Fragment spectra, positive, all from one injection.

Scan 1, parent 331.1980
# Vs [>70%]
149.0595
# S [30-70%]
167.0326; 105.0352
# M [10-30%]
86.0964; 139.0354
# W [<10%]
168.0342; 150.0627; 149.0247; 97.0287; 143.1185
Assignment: Small ions: 97.0287 C5H5O2+, 86.0964 C5H12N+. Retention time: 2.9 min.

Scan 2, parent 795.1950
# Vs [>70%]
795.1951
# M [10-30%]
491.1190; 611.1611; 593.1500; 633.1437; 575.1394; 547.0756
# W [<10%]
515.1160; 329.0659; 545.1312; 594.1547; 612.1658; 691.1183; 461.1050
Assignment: C33H40NaO21+; most likely C33H40O21 as [M+Na]+. No structure assigned. Class: Flavonoids. Retention time: 3.3 min.
Peak assignments: 329.0659 C17H13O7+ | 461.1050 C20H22NaO11+ | 491.1190 C23H23O12+ | 545.1312 C17H30NaO18+ | 575.1394 C27H27O14+ | 593.1500 C27H29O15+ | 795.1951 precursor

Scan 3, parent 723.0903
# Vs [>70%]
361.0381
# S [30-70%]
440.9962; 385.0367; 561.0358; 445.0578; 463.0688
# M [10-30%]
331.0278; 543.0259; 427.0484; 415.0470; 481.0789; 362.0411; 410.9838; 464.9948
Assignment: Precursor loses C6H10O5 to 561.0358, C6H12O6 to 543.0259. Retention time: 3.4 min.

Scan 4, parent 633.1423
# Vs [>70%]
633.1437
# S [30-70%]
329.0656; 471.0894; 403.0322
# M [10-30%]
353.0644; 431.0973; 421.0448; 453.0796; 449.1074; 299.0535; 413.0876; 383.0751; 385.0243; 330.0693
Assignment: Likely 2''-O-Galactopyranosylorientin, O=c1cc(-c2ccc(O)c(O)c2)oc2c(C3OC(CO)C(O)C(O)C3OC3OC(CO)C(O)C(O)C3O)c(O)cc(O)c12 or a close isomer (C27H30O16, [M+Na]+). Class: Flavonoids. Retention time: 3.5 min.
Peak assignments: 329.0656 C17H13O7+ | 385.0243 C11H13O15+ | 403.0322 C9H16NaO16+ | 413.0876 C21H17O9+ | 431.0973 C21H19O10+ | 449.1074 C21H21O11+ (loss of C6H9NaO5) | 453.0796 C21H18NaO10+ (loss of C6H12O6) | 471.0894 C21H20NaO11+ (loss of C6H10O5) | 633.1437 precursor
Chance of each structure for C27H30O16 [M+Na]+: 16% 2''-O-Galactopyranosylorientin, O=c1cc(-c2ccc(O)c(O)c2)oc2c(C3OC(CO)C(O)C(O)C3OC3OC(CO)C(O)C(O)C3O)c(O)cc(O)c12 | 4% Lutonarin, O=c1cc(-c2ccc(O)c(O)c2)oc2cc(OC3OC(CO)C(O)C(O)C3O)c(C3OC(CO)C(O)C(O)C3O)c(O)c12 | 80% none of these

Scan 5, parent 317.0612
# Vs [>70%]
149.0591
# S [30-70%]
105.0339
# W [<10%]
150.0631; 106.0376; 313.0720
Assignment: Candidate ion formulas, none certain: C11H13N2O9+ 0.55. The first would be C11H12N2O9 as [M+H]+. Under C11H13N2O9+: main product ions: 149.0591 C9H9O2+, 105.0339 C7H5O+. Retention time: 3.7 min.

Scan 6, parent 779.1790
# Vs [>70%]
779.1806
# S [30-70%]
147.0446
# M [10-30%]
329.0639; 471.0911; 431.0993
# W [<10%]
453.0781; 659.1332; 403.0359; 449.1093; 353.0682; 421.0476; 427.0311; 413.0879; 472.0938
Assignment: C36H36NaO18+; most likely C36H36O18 as [M+Na]+. No structure assigned. Class: Flavonoids. Retention time: 3.8 min.
Peak assignments: 147.0446 C9H7O2+ | 329.0639 C15H14NaO7+ | 353.0682 C10H18NaO12+ | 413.0879 C21H17O9+ | 431.0993 C12H24NaO15+ | 453.0781 C21H18NaO10+ | 779.1806 precursor

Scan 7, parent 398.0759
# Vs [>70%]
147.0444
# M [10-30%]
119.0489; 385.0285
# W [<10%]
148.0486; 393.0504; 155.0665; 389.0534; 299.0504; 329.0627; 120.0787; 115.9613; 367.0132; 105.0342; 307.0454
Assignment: Unknown. Retention time: 3.9 min.

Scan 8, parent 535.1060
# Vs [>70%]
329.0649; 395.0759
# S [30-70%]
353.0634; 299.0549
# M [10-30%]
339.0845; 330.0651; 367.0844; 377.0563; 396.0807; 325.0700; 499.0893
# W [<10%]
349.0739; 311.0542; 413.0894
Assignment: Tentatively O=C(O)CC(=O)OCC1OC(c2c(O)cc3oc(-c4ccc(O)c(O)c4)cc(=O)c3c2O)C(O)C(O)C1O (C24H22O14, [M+H]+). Retention time: 3.9 min.
Peak assignments: 299.0549 C16H11O6+ | 311.0542 C17H11O6+ | 325.0700 C18H13O6+ | 329.0649 C17H13O7+ | 395.0759 C21H15O8+ (loss of C3H8O6)
Chance of each structure for C24H22O14 [M+H]+: 52% O=C(O)CC(=O)OCC1OC(c2c(O)cc3oc(-c4ccc(O)c(O)c4)cc(=O)c3c2O)C(O)C(O)C1O | 48% none of these

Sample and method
Source given for the study: food metagenome
Acquired on: maXis
Preparation in this study: Global FoodOmics ethanol extraction; C18 reversed-phase UHPLC; Bruker maXis Impact QTOF, positive polarity data-dependent LC-MS/MS.
This injection: food type: Cucumber_raw; method: C18 RP-UHPLC, positive mode, Bruker maXis Impact; extract: ethanol; material: lemon cucumber; setting: food
Title: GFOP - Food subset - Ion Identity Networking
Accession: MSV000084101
